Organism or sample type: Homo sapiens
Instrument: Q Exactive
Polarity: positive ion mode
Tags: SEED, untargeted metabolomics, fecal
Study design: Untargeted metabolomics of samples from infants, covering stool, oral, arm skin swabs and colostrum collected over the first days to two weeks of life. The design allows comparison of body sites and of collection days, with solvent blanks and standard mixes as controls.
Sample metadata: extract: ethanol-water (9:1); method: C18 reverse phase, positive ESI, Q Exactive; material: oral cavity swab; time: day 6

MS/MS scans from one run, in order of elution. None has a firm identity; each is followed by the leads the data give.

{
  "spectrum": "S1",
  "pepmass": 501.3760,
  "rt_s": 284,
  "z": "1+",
  "ions": [[57.070,7.4,"C4H9+"],[71.086,8.3,"C5H11+"],[73.029,3.9,"C3H5O2+"],[83.086,1.8,"C6H11+"],[85.101,4.4,"C6H13+"],[89.060,18.6],[90.063,1.8],[133.086,10.1],[177.113,3.3],[501.378,100.0,"C26H54NaO7+ (precursor)"]]
}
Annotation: Ion C26H54NaO7+, likely [M+Na]+ of C26H54O7; structure open. This ion alone may not settle the call.

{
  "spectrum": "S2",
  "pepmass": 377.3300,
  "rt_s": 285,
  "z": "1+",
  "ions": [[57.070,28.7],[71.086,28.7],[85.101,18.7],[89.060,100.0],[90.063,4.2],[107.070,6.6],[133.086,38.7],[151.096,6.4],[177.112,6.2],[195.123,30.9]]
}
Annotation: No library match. No formula scored well. Fragments with one fitting formula: 107.070 C4H11O3+, 89.060 C4H9O2+, 85.101 C6H13+, 71.086 C5H11+, 57.070 C4H9+.

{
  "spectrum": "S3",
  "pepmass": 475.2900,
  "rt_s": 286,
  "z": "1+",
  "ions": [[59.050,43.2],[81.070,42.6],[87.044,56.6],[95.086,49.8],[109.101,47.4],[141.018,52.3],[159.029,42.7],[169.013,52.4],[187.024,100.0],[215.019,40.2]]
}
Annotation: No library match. No formula scored well. Fragments with one fitting formula: 109.101 C8H13+, 95.086 C7H11+, 87.044 C4H7O2+, 81.070 C6H9+, 59.050 C3H7O+.

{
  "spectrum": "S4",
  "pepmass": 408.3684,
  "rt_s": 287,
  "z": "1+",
  "ions": [[57.070,53.7,"C4H9+"],[71.086,60.5,"C5H11+"],[85.101,41.8,"C6H13+"],[89.060,100.0],[133.086,47.0],[151.096,8.4,"C6H15O4+"],[177.112,12.3],[195.123,70.8,"C8H19O5+"],[391.342,31.8,"C22H47O5+ loss of NH3"],[392.345,8.9]]
}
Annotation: Tentatively 2-[2-[2-(2-tetradecoxyethoxy)ethoxy]ethoxy]ethanol, CCCCCCCCCCCCCCOCCOCCOCCOCCO or a related isomer (C22H46O5, [M+NH4]+).
Chance of each structure for C22H46O5 [M+NH4]+: 2-[2-[2-(2-tetradecoxyethoxy)ethoxy]ethoxy]ethanol, CCCCCCCCCCCCCCOCCOCCOCCOCCO 0.69; none of these 0.31

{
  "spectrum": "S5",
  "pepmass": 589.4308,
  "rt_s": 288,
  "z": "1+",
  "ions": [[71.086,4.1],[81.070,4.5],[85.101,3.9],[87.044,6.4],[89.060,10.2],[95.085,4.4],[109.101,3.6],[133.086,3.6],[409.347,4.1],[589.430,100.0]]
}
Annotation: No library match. Formula candidates: C32H61O9+ (100% of fragment height). If right, neutral C32H60O9, [M+H]+. Assuming C32H61O9+: assigned ions: 409.347 C29H45O+, 109.101 C8H13+, 95.085 C7H11+, 87.044 C4H7O2+, 85.101 C6H13+, 81.070 C6H9+, 71.086 C5H11+.

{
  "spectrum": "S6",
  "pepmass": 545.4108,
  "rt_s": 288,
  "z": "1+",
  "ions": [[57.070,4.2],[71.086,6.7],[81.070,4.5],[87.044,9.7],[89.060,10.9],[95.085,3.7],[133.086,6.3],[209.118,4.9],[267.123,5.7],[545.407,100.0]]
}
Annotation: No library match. No formula scored well. Fragments with one fitting formula: 95.085 C7H11+, 89.060 C4H9O2+, 87.044 C4H7O2+, 81.070 C6H9+, 71.086 C5H11+, 57.070 C4H9+.

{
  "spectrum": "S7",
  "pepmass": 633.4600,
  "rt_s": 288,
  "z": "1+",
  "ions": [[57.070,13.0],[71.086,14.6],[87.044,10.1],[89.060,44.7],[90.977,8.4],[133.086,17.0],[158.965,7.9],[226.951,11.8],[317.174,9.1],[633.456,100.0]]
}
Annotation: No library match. Formula candidates: C34H65O10+ (84% of fragment height). Fragments with one fitting formula: 89.060 C4H9O2+, 87.044 C4H7O2+, 71.086 C5H11+, 57.070 C4H9+.

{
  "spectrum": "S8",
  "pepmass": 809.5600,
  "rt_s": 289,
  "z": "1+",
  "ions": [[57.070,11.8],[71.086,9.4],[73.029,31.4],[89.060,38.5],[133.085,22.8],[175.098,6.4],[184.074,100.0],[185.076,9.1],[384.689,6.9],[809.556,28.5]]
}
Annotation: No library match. No formula scored well. Fragments with one fitting formula: 89.060 C4H9O2+, 73.029 C3H5O2+, 71.086 C5H11+, 57.070 C4H9+.

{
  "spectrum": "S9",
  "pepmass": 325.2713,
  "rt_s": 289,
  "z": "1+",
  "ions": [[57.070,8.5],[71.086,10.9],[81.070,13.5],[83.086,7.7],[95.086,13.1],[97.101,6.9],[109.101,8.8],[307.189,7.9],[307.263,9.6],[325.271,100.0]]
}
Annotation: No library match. No formula scored well. Fragments with one fitting formula: 109.101 C8H13+, 97.101 C7H13+, 95.086 C7H11+, 83.086 C6H11+, 81.070 C6H9+, 71.086 C5H11+, 57.070 C4H9+.

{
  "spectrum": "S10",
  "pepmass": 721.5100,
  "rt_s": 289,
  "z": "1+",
  "ions": [[57.070,7.9,"C4H9+"],[73.029,15.5,"C3H5O2+"],[85.101,6.8,"C6H13+"],[87.044,6.8,"C4H7O2+"],[89.060,36.4,"C4H9O2+"],[95.085,5.8,"C7H11+"],[133.086,21.7,"C6H13O3+"],[177.112,5.9,"C8H17O4+"],[184.074,5.9,"C9H12O4+•"],[721.507,100.0,"C36H74NaO12+ (precursor)"]]
}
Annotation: Tentative composition C36H74NaO12+. This ion alone may not settle the call.

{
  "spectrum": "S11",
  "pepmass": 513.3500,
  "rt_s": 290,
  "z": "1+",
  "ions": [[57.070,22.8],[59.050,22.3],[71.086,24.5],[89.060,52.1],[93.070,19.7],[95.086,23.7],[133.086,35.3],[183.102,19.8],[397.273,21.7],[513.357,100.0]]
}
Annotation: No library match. No formula scored well. Fragments with one fitting formula: 95.086 C7H11+, 93.070 C7H9+, 89.060 C4H9O2+, 71.086 C5H11+, 59.050 C3H7O+, 57.070 C4H9+.

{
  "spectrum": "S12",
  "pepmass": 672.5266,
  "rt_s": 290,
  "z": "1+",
  "ions": [[57.070,33.4,"C4H9+"],[71.086,36.9,"C5H11+"],[73.065,7.4,"C4H9O+"],[85.101,25.2,"C6H13+"],[87.044,9.3,"C4H7O2+"],[89.060,100.0,"C4H9O2+"],[117.091,7.7,"C6H13O2+"],[133.086,57.6,"C6H13O3+"],[177.112,16.7,"C8H17O4+"],[447.347,4.4]]
}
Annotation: Tentatively CCCCCCCCCCCCCCOCCOCCOCCOCCOCCOCCOCCOCCOCCOCCO or a related isomer (C34H70O11, [M+NH4]+).
Chance of each structure for C34H70O11 [M+NH4]+: CCCCCCCCCCCCCCOCCOCCOCCOCCOCCOCCOCCOCCOCCOCCO 0.59; none of these 0.41

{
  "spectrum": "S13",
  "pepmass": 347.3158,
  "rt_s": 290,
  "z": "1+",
  "ions": [[57.070,69.9,"C4H9+"],[69.070,6.7,"C5H9+"],[71.086,74.2,"C5H11+"],[81.070,4.6,"C6H9+"],[85.101,46.6,"C6H13+"],[87.044,6.3,"C4H7O2+"],[89.060,100.0],[107.070,4.6,"C4H11O3+"],[133.086,18.4],[151.097,44.9,"C6H15O4+"]]
}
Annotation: Likely 2-[2-(2-tetradecoxyethoxy)ethoxy]ethanol, CCCCCCCCCCCCCCOCCOCCOCCO or a close isomer (C20H42O4, [M+H]+).
Chance of each structure for C20H42O4 [M+H]+: 2-[2-(2-tetradecoxyethoxy)ethoxy]ethanol, CCCCCCCCCCCCCCOCCOCCOCCO 0.70; none of these 0.30

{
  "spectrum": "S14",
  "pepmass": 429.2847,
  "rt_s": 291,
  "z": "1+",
  "ions": [[71.049,47.9,"C4H7O+"],[125.096,23.3],[151.075,25.6,"C9H11O2+"],[179.070,36.4,"C10H11O3+"],[197.081,26.9,"C10H13O4+"],[207.065,9.2,"C11H11O4+"],[225.076,100.0,"C11H13O5+"],[226.079,11.0],[243.086,7.4,"C11H15O6+"],[253.143,6.9,"C14H21O4+"]]
}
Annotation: Ion C23H41O7+, likely [M+H]+ of C23H40O7; structure open.

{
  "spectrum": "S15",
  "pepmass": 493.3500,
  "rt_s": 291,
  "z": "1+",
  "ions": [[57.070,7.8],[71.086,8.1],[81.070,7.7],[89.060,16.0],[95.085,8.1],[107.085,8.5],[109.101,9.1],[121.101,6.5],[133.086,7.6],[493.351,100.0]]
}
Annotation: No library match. Formula candidates: C29H49O6+ (100% of fragment height). Fragments with one fitting formula: 109.101 C8H13+, 107.085 C8H11+, 95.085 C7H11+, 89.060 C4H9O2+, 81.070 C6H9+, 71.086 C5H11+, 57.070 C4H9+.
